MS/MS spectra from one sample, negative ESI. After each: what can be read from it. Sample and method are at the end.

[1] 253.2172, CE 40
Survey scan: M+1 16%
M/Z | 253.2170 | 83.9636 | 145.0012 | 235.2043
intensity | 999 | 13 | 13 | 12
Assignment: Best ion formula, uncertain: C16H29O2-. This scan alone may not settle the call. Eluted at 660 s.

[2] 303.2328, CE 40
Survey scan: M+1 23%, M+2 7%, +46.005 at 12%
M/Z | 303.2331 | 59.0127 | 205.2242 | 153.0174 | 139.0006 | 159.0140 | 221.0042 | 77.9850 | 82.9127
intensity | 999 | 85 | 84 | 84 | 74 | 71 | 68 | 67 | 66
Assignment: Composition C20H31O2-; not identified further. This scan alone may not settle the call. Eluted at 661 s.

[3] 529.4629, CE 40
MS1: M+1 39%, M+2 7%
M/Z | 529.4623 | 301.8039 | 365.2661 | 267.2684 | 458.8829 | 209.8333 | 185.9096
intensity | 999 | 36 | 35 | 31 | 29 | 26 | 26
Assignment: Best ion formula, uncertain: C35H61O3-. This scan alone may not settle the call. Eluted at 661 s.

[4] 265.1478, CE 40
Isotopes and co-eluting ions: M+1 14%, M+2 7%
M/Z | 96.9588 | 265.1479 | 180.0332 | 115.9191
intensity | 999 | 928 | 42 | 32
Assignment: Composition C12H25O4S-; not identified further. This scan alone may not settle the call. Eluted at 661 s.

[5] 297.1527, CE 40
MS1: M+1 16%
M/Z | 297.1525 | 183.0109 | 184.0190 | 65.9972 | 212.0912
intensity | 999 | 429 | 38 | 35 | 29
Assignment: Likely metal adduct ion. Eluted at 661 s.

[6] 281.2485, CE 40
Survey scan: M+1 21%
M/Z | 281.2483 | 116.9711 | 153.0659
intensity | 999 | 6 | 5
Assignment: Best ion formula, uncertain: C18H33O2-. This scan alone may not settle the call. Eluted at 661 s.

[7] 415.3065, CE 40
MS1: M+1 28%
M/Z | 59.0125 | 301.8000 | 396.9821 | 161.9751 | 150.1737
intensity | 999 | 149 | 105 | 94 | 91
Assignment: Best ion formula, uncertain: C23H43O6-. This scan alone may not settle the call. Eluted at 662 s.

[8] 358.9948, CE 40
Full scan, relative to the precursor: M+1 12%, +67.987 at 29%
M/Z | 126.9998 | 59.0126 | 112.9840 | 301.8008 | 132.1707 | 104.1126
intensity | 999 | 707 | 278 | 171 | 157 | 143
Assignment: Probably not a sample metabolite as such: salt cluster ion, C8H9O8F3Na3-. Eluted at 662 s.

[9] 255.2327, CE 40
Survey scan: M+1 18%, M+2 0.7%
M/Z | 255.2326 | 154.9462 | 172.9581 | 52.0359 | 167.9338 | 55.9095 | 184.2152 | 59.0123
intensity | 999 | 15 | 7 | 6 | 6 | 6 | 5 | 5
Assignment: Best ion formula, uncertain: C16H31O2-. This scan alone may not settle the call. Eluted at 663 s.

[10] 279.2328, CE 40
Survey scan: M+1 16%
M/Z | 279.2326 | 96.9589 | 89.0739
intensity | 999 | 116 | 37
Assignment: Best ion formula, uncertain: C18H31O2-. This scan alone may not settle the call. Eluted at 663 s.

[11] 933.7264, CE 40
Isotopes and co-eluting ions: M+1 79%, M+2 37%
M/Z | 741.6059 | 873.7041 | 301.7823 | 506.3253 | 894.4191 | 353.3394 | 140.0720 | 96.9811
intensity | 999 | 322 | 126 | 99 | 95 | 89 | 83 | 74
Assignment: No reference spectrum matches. No confident formula. Precursor loses C2H4O2 to 873.7041. Eluted at 663 s.

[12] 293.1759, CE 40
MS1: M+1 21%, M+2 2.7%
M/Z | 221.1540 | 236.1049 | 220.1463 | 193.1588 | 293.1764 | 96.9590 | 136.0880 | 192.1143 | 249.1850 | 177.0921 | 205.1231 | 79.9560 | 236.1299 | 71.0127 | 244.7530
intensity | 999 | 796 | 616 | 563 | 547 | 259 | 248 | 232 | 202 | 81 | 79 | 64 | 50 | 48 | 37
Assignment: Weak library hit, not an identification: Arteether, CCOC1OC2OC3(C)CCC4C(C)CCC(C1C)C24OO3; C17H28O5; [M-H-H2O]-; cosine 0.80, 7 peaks. Formula candidates: C17H25O4-, score 0.88. Assuming C17H25O4-: fragment formulas: 249.1850 C16H25O2-, 221.1540 C14H21O2-, 205.1231 C13H17O2-, 193.1588 C13H21O-, 177.0921 C11H13O2-. Precursor loses CO2 to 249.1850. Eluted at 664 s.

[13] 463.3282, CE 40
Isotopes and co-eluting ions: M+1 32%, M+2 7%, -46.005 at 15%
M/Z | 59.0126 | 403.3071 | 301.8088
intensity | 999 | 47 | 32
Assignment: Best ion formula, uncertain: C24H47O8-. This scan alone may not settle the call. Eluted at 664 s.

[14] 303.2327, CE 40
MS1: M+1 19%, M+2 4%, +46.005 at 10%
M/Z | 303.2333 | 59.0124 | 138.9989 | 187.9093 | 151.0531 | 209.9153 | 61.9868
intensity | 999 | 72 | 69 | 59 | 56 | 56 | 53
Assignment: Composition C20H31O2-; not identified further. This scan alone may not settle the call. Eluted at 665 s.

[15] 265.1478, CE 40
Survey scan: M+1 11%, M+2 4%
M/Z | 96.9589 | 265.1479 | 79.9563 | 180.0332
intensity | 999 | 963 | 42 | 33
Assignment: Best ion formula, uncertain: C12H25O4S-. Eluted at 665 s.

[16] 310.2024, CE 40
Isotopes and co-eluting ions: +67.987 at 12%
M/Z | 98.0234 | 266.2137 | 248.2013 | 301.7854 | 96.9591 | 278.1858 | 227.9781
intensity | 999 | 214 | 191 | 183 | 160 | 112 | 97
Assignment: Best ion formula, uncertain: C17H28NO4-. This scan alone may not settle the call. Eluted at 665 s.

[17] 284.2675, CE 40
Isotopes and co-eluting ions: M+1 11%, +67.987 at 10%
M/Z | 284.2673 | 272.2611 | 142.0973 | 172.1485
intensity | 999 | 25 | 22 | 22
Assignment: Best ion formula, uncertain: C18H35O2-. What was isolated is the M+1 isotope of that ion. Eluted at 666 s.

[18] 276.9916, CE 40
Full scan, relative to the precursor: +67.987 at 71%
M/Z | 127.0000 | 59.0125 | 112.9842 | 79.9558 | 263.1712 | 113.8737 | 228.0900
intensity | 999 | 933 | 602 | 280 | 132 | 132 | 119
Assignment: Probably not a sample metabolite as such: magnesium adduct ion, MgC15H6O2Cl-. Eluted at 666 s.

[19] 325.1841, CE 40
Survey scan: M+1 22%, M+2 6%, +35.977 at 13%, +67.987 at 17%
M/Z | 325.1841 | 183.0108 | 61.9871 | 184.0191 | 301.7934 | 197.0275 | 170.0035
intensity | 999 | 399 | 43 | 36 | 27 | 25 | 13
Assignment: Composition C18H29O3S-; not identified further. This scan alone may not settle the call. Eluted at 666 s.

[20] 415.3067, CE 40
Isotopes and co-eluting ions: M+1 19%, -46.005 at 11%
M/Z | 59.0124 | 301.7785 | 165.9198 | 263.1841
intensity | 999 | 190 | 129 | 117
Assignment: Best ion formula, uncertain: C23H43O6-. Eluted at 667 s.

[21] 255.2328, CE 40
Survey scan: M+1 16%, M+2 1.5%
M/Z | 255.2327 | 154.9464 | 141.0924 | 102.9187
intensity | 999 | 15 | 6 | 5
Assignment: Best ion formula, uncertain: C16H31O2-. This scan alone may not settle the call. Eluted at 667 s.

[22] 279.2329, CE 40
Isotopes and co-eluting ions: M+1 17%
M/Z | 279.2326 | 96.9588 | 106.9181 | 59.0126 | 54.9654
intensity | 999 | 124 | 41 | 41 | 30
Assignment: Composition C18H31O2-; not identified further. This scan alone may not settle the call. Eluted at 667 s.

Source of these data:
Organism or sample type: Homo sapiens; Rickettsia parkeri
MS platform: Thermo Q Exactive HF hybrid Orbitrap
Preparation in this study: Cells washed in PBS, scraped, extracted in ice-cold methanol with internal lipid standards; HILIC metabolomics and lipidomics on Q Exactive HF, positive and negative mode separately, full MS-ddMS2.
Time: 4 days
Treatment: Rickettsia parkeri infection
Strain: A549
Material: A549 cells
Dataset: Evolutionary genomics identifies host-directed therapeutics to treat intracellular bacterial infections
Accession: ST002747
